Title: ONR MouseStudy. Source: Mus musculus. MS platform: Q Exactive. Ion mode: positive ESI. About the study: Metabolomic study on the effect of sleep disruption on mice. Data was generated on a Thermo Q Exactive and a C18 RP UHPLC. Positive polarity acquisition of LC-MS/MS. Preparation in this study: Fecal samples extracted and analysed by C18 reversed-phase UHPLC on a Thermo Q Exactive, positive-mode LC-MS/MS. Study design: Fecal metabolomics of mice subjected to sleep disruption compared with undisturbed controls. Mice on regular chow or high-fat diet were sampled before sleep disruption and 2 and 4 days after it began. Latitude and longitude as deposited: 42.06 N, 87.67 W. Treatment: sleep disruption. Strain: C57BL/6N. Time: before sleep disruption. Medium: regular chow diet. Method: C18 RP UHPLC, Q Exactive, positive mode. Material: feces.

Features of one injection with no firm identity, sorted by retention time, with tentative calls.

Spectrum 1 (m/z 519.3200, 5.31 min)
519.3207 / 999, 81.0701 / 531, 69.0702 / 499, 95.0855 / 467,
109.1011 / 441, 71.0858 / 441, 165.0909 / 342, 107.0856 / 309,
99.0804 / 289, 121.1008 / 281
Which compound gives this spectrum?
Low-mass fragments fit 109.1011 C8H13+, 107.0856 C8H11+, 95.0855 C7H11+, 81.0701 C6H9+, 71.0858 C5H11+, 69.0702 C5H9+.

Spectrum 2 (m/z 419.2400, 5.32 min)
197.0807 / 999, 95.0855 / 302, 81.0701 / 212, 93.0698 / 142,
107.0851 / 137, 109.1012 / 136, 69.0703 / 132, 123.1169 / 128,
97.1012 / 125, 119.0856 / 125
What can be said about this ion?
Likely formula C24H34O6 ([M+H]+, ion C24H35O6+).
Peaks:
- 69.0703 = C5H9+
- 81.0701 = C6H9+
- 93.0698 = C7H9+
- 95.0855 = C7H11+
- 97.1012 = C7H13+
- 107.0851 = C8H11+
- 109.1012 = C8H13+
- 119.0856 = C9H11+
- 123.1169 = C9H15+
- 197.0807 = C10H13O4+
Structure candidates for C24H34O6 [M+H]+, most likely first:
- COC1=C(OC)C(=O)C(CC=C(C)CCC=C(C)CCCC(C)C(=O)O)=C(C)C1=O (in silico): 0.11
- something else: 0.89

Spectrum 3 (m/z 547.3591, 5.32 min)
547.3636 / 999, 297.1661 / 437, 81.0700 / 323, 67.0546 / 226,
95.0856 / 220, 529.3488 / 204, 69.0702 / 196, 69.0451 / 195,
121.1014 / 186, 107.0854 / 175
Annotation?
Mass differences fit H2O to 529.3488. Low-mass fragments fit 107.0854 C8H11+, 95.0856 C7H11+, 81.0700 C6H9+, 69.0702 C5H9+, 69.0451 C3H5N2+, 67.0546 C5H7+. Ranked ion formulas (unconfirmed): C27H51N2O9+ (score 0.46, explains 100%).

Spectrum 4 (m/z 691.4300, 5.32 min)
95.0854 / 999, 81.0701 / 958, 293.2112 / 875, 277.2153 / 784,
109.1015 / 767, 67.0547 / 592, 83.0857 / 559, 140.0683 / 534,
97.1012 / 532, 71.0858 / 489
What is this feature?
Low-mass fragments fit 109.1015 C8H13+, 97.1012 C7H13+, 95.0854 C7H11+, 83.0857 C6H11+, 81.0701 C6H9+, 71.0858 C5H11+, 67.0547 C5H7+.

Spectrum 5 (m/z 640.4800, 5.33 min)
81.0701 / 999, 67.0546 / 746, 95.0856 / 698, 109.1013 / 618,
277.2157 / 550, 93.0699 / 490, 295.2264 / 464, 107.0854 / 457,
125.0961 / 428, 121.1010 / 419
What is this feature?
Likely formula C36H62O8 ([M+NH4]+, ion C36H66NO8+).
Peaks:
- 67.0546 = C5H7+
- 81.0701 = C6H9+
- 93.0699 = C7H9+
- 95.0856 = C7H11+
- 107.0854 = C8H11+
- 109.1013 = C8H13+
- 125.0961 = C8H13O+
- 277.2157 = C18H29O2+
- 295.2264 = C18H31O3+

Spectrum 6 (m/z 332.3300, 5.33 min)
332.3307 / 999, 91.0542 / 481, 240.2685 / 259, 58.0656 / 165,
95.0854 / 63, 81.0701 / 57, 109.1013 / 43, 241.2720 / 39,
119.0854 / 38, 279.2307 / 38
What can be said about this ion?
[M]+ of C23H42N; probably Benzyl-dimethyl-tetradecylammonium, CCCCCCCCCCCCCC[N+](C)(C)Cc1ccccc1 or a near isomer.
Peaks:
- 58.0656 = C3H8N+
- 81.0701 = C6H9+
- 91.0542 = C7H7+
- 95.0854 = C7H11+
- 109.1013 = C8H13+
- 119.0854 = C9H11+
- 240.2685 = C16H34N+ loss of C7H8
- 332.3307 = C23H42N+ precursor
Structure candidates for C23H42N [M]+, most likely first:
- Benzyl-dimethyl-tetradecylammonium, CCCCCCCCCCCCCC[N+](C)(C)Cc1ccccc1: 0.90
- something else: 0.10

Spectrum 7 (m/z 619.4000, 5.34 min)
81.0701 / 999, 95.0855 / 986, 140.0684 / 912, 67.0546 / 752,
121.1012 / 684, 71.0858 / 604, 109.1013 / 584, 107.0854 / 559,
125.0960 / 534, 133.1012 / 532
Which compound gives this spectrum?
Low-mass fragments fit 109.1013 C8H13+, 107.0854 C8H11+, 95.0855 C7H11+, 81.0701 C6H9+, 71.0858 C5H11+, 67.0546 C5H7+.

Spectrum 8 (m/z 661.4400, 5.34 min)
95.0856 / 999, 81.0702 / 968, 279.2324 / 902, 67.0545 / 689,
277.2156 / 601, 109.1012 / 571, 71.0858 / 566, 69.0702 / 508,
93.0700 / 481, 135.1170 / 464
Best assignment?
Low-mass fragments fit 135.1170 C10H15+, 109.1012 C8H13+, 95.0856 C7H11+, 93.0700 C7H9+, 81.0702 C6H9+, 71.0858 C5H11+, 69.0702 C5H9+, 67.0545 C5H7+.

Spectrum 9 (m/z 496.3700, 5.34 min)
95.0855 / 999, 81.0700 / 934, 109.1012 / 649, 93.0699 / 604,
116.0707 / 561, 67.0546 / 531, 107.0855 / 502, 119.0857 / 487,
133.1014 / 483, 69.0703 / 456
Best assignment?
Low-mass fragments fit 119.0857 C9H11+, 116.0707 C5H10NO2+, 109.1012 C8H13+, 107.0855 C8H11+, 95.0855 C7H11+, 93.0699 C7H9+, 81.0700 C6H9+, 69.0703 C5H9+, 67.0546 C5H7+.

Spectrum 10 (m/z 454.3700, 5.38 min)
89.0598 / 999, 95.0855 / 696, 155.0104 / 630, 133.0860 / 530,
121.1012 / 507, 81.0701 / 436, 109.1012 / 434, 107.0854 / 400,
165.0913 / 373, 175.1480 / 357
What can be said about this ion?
Tentatively CCCCCCCCCCCOCCOCCOCCOCCOCCOCCO or a related isomer (C23H48O7, [M+NH4]+). Class: Organooxygen compounds. A better scan would help confirm this.
Peaks:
- 81.0701 = C6H9+
- 89.0598 = C4H9O2+
- 95.0855 = C7H11+
- 107.0854 = C8H11+
- 109.1012 = C8H13+
- 165.0913 = C10H13O2+
- 175.1480 = C13H19+
Structure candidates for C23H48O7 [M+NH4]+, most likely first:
- CCCCCCCCCCCOCCOCCOCCOCCOCCOCCO: 0.50
- something else: 0.50

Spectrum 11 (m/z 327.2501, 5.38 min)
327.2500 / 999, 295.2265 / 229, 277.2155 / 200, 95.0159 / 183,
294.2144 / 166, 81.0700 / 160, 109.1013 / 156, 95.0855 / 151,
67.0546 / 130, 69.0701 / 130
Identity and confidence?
Low-mass fragments fit 109.1013 C8H13+, 95.0855 C7H11+, 81.0700 C6H9+, 69.0701 C5H9+, 67.0546 C5H7+.

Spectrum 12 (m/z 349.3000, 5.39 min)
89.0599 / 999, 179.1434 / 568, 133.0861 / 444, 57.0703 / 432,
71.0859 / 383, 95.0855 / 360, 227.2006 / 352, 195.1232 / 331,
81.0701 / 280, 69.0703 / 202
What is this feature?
Low-mass fragments fit 95.0855 C7H11+, 89.0599 C4H9O2+, 81.0701 C6H9+, 71.0859 C5H11+, 69.0703 C5H9+, 57.0703 C4H9+. Commonly read as 89.0599 (polyethylene glycol unit), though other structures fit.

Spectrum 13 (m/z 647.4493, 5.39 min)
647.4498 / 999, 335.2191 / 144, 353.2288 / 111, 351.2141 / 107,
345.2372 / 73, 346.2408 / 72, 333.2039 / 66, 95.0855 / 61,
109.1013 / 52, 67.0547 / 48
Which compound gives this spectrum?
Ion formula probably C36H64NaO8+. A better scan would help confirm this.
Peaks:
- 67.0547 = C5H7+
- 95.0855 = C7H11+
- 109.1013 = C8H13+
- 335.2191 = C18H32NaO4+
- 647.4498 = C36H64NaO8+ precursor

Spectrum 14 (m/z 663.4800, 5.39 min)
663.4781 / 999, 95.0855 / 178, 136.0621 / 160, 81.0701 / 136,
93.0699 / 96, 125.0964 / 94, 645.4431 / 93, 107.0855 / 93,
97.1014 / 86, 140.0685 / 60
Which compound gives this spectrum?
Low-mass fragments fit 107.0855 C8H11+, 97.1014 C7H13+, 95.0855 C7H11+, 93.0699 C7H9+, 81.0701 C6H9+.

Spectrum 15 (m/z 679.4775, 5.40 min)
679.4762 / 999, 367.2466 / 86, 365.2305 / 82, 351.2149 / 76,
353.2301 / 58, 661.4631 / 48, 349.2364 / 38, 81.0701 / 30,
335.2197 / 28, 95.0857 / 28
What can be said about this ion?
Ion formula probably C37H68NaO9+.
Peaks:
- 81.0701 = C6H9+
- 95.0857 = C7H11+
- 661.4631 = C37H66NaO8+ loss of H2O
- 679.4762 = C37H68NaO9+ precursor

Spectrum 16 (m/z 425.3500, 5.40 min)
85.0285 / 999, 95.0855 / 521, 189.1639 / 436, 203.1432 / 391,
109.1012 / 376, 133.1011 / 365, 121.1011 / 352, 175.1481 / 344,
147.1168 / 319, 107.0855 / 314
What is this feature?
Low-mass fragments fit 147.1168 C11H15+, 109.1012 C8H13+, 107.0855 C8H11+, 95.0855 C7H11+, 85.0285 C4H5O2+.

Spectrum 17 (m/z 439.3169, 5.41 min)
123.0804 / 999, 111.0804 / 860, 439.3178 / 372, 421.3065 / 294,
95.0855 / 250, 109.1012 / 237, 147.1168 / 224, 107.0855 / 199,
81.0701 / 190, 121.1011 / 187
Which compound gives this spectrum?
The ion is C29H43O3+. A better scan would help confirm this.
Peaks:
- 81.0701 = C6H9+
- 95.0855 = C7H11+
- 107.0855 = C8H11+
- 109.1012 = C8H13+
- 111.0804 = C7H11O+
- 123.0804 = C8H11O+
- 147.1168 = C11H15+
- 439.3178 = C29H43O3+ precursor

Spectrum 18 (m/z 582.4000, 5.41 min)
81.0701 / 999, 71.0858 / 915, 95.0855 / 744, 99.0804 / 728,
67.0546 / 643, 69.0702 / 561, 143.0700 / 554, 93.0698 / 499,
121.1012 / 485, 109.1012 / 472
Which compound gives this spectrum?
Ranked ion formulas (unconfirmed): C32H56NO8+ (score 0.52, explains 92%). If C32H56NO8+: main product ions: 143.0700 C7H11O3+, 109.1012 C8H13+, 99.0804 C6H11O+, 95.0855 C7H11+, 93.0698 C7H9+, 81.0701 C6H9+, 71.0858 C5H11+, 69.0702 C5H9+, 67.0546 C5H7+.

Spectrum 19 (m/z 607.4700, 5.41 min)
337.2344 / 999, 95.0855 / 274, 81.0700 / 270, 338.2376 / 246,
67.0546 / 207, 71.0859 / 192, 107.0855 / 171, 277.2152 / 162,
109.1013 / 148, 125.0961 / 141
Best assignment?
Low-mass fragments fit 109.1013 C8H13+, 107.0855 C8H11+, 95.0855 C7H11+, 81.0700 C6H9+, 71.0859 C5H11+, 67.0546 C5H7+. Ranked ion formulas (unconfirmed): C32H67N2O6S+ (score 0.16, explains 100%); C35H63N2O6+ (score 0.09, explains 94%).

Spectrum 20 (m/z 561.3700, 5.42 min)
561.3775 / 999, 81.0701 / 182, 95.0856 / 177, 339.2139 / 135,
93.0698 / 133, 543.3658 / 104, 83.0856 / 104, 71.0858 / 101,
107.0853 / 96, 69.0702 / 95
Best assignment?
Low-mass fragments fit 107.0853 C8H11+, 95.0856 C7H11+, 93.0698 C7H9+, 83.0856 C6H11+, 81.0701 C6H9+, 71.0858 C5H11+, 69.0702 C5H9+.

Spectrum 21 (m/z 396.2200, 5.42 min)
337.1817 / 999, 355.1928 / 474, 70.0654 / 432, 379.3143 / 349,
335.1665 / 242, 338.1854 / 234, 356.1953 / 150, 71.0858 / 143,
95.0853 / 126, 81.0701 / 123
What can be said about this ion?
Low-mass fragments fit 95.0853 C7H11+, 81.0701 C6H9+, 71.0858 C5H11+, 70.0654 C4H8N+. Commonly read as 70.0654 (proline immonium), though other structures fit. Ranked ion formulas (unconfirmed): C21H34NO4S+ (score 0.47, explains 79%).

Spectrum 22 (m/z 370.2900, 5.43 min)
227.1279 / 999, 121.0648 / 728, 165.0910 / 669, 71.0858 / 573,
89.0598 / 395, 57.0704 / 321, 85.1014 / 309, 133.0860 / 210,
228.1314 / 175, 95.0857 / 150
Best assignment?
Low-mass fragments fit 95.0857 C7H11+, 89.0598 C4H9O2+, 85.1014 C6H13+, 71.0858 C5H11+, 57.0704 C4H9+. Commonly read as 89.0598 (polyethylene glycol unit), though other structures fit.

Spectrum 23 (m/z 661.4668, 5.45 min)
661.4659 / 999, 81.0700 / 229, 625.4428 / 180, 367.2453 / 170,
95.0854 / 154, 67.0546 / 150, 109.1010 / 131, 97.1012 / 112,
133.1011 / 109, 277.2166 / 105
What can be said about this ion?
Mass differences fit 2 H2O to 625.4428. Ranked ion formulas (unconfirmed): C39H65O8+ (score 0.88, explains 86%). The first would be C39H64O8 as [M+H]+. If C39H65O8+: fragments: 625.4428 C39H61O6+, 367.2453 C21H35O5+, 277.2166 C18H29O2+, 109.1010 C8H13+, 97.1012 C7H13+, 95.0854 C7H11+, 81.0700 C6H9+, 67.0546 C5H7+.

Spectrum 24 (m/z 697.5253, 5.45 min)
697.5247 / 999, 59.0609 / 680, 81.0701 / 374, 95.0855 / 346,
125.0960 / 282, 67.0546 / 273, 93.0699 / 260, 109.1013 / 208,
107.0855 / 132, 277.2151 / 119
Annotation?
Low-mass fragments fit 109.1013 C8H13+, 107.0855 C8H11+, 95.0855 C7H11+, 93.0699 C7H9+, 81.0701 C6H9+, 67.0546 C5H7+, 59.0609 C2H7N2+.

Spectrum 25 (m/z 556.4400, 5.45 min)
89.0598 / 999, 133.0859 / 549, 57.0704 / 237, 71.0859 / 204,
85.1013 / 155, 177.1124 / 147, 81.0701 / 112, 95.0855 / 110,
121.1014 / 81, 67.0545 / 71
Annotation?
[M+NH4]+ of C28H58O9; probably Octaethylene glycol monododecyl ether, CCCCCCCCCCCCOCCOCCOCCOCCOCCOCCOCCOCCO or a near isomer. Class: Organooxygen compounds.
Peaks:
- 57.0704 = C4H9+
- 67.0545 = C5H7+
- 71.0859 = C5H11+
- 81.0701 = C6H9+
- 85.1013 = C6H13+
- 89.0598 = C4H9O2+
- 95.0855 = C7H11+
- 177.1124 = C8H17O4+
Structure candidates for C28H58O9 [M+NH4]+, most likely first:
- Octaethylene glycol monododecyl ether, CCCCCCCCCCCCOCCOCCOCCOCCOCCOCCOCCOCCO: 0.71
- something else: 0.29

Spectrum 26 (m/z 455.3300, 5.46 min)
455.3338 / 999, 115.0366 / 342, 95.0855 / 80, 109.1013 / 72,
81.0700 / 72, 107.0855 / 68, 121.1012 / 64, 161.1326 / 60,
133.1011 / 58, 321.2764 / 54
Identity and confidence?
Low-mass fragments fit 161.1326 C12H17+, 109.1013 C8H13+, 107.0855 C8H11+, 95.0855 C7H11+, 81.0700 C6H9+.

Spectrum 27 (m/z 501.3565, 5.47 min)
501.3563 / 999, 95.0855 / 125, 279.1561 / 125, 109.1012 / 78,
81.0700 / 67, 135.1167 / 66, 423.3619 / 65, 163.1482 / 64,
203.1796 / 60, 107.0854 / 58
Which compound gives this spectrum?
Ion formula probably C31H49O5+.
Peaks:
- 81.0700 = C6H9+
- 95.0855 = C7H11+
- 107.0854 = C8H11+
- 109.1012 = C8H13+
- 135.1167 = C10H15+
- 163.1482 = C12H19+
- 203.1796 = C15H23+
- 423.3619 = C30H47O+ loss of CH2O4
- 501.3563 = C31H49O5+ precursor

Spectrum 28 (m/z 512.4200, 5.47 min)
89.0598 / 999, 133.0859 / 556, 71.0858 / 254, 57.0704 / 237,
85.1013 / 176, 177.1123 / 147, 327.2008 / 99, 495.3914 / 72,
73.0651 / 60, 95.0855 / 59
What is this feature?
Tentatively Dodecylheptaglycol, CCCCCCCCCCCCOCCOCCOCCOCCOCCOCCOCCO or a related isomer (C26H54O8, [M+NH4]+).
Peaks:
- 57.0704 = C4H9+
- 71.0858 = C5H11+
- 73.0651 = C4H9O+
- 85.1013 = C6H13+
- 89.0598 = C4H9O2+
- 95.0855 = C7H11+
- 177.1123 = C8H17O4+
- 327.2008 = C14H31O8+
- 495.3914 = C26H55O8+ loss of NH3
Structure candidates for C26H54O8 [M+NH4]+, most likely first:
- Dodecylheptaglycol, CCCCCCCCCCCCOCCOCCOCCOCCOCCOCCOCCO: 0.53
- something else: 0.47

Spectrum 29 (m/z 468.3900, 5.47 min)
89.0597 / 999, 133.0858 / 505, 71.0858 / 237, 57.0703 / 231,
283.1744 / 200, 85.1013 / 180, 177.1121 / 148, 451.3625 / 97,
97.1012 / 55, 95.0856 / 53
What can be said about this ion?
Tentatively Hexaethylene glycol monododecyl ether, CCCCCCCCCCCCOCCOCCOCCOCCOCCOCCO or a related isomer (C24H50O7, [M+NH4]+).
Peaks:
- 57.0703 = C4H9+
- 71.0858 = C5H11+
- 85.1013 = C6H13+
- 95.0856 = C7H11+
- 97.1012 = C7H13+
- 283.1744 = C12H27O7+
- 451.3625 = C24H51O7+ loss of NH3
Structure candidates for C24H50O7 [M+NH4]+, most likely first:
- Hexaethylene glycol monododecyl ether, CCCCCCCCCCCCOCCOCCOCCOCCOCCOCCO: 0.56
- something else: 0.44

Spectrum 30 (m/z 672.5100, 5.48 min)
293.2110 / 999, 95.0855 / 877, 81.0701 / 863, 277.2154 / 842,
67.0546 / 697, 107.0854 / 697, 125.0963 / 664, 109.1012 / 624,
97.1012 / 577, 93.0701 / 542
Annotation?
Low-mass fragments fit 109.1012 C8H13+, 107.0854 C8H11+, 97.1012 C7H13+, 95.0855 C7H11+, 93.0701 C7H9+, 81.0701 C6H9+, 67.0546 C5H7+. Ranked ion formulas (unconfirmed): C41H71NO4P+ (score 0.16, explains 100%).
